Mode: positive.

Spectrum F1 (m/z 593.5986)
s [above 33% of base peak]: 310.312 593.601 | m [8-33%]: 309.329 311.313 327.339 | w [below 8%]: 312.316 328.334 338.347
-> Tentatively CCCCCCCCCCCCCCCCCC(=O)NCCNC(=O)CCCCCCCCCCCCCCCCC or a related isomer (C38H76N2O2, [M+H]+). Class: Fatty Acyls. Observed at 597 s.
Ranked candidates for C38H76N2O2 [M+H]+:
  CCCCCCCCCCCCCCCCCC(=O)NCCNC(=O)CCCCCCCCCCCCCCCCC: 0.44
  not listed: 0.56

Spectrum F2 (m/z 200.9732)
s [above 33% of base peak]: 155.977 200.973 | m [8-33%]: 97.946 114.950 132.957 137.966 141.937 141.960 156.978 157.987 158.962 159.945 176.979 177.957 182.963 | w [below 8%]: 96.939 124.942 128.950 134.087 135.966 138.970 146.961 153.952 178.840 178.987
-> Likely inorganic or metal-containing ion. Observed at 610 s.

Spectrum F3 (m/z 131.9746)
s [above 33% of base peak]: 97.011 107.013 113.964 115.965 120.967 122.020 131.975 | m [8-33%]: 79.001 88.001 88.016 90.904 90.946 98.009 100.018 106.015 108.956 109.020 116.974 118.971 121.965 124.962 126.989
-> Neutral losses: H2O to 113.964. Tentative composition C3H2NO3S+. May be an in-source fragment. Much of the strong signal is not assigned to this ion. Observed at 618 s.

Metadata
Source: Homo sapiens
MS platform: maXis
Method: maXis QTOF LC-MS
Dataset: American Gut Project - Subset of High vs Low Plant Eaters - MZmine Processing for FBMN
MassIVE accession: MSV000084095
